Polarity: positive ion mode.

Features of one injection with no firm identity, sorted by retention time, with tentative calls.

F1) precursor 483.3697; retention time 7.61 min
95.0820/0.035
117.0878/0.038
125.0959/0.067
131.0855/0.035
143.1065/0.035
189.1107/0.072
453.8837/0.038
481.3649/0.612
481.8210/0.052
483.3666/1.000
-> Ion formula probably C28H51O6+. This scan alone may not settle the call.

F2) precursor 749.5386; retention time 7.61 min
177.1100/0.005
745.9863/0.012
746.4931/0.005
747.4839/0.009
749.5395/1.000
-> Ion formula probably C38H78NaO12+. This ion alone may not settle the call.

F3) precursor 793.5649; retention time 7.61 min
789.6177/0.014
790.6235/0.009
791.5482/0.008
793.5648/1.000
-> Ion formula probably C40H82NaO13+. This ion alone may not settle the call.

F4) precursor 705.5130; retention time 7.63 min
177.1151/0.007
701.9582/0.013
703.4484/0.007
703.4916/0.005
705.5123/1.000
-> Ion formula probably C36H74NaO11+. This ion alone may not settle the call.

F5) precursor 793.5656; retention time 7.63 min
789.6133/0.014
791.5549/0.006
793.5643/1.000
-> Ion formula probably C40H82NaO13+. This ion alone may not settle the call.

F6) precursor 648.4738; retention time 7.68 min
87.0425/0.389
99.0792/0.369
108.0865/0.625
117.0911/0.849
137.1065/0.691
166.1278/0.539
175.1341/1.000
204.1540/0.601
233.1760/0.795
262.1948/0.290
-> By mass alone: 117.0911 C6H13O2+.

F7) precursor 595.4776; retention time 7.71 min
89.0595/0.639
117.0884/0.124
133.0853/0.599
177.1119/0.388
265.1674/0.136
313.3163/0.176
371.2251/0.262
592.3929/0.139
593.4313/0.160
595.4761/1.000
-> C32H67O9+; most likely C32H66O9 as [M+H]+. No structure assigned. This scan alone may not settle the call.
Possible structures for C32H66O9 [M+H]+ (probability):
  CCCCCCCCCCCCCCCCOCCOCCOCCOCCOCCOCCOCCOCCO (34%)
  CC(C)(C)OCCCCCCCCCCCCCCOCCOCCOCCOCCOCCOCCOCCO (4%)
  CCCCCCCCCCCCCCCCC(O)COCCOCCOCCOCCOCCOCCOCCO (3%)
  none of these (59%)

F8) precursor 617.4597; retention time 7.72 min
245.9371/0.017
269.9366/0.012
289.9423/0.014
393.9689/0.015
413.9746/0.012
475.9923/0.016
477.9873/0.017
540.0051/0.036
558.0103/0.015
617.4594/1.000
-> Ion formula probably C32H66NaO9+. This ion alone may not settle the call.
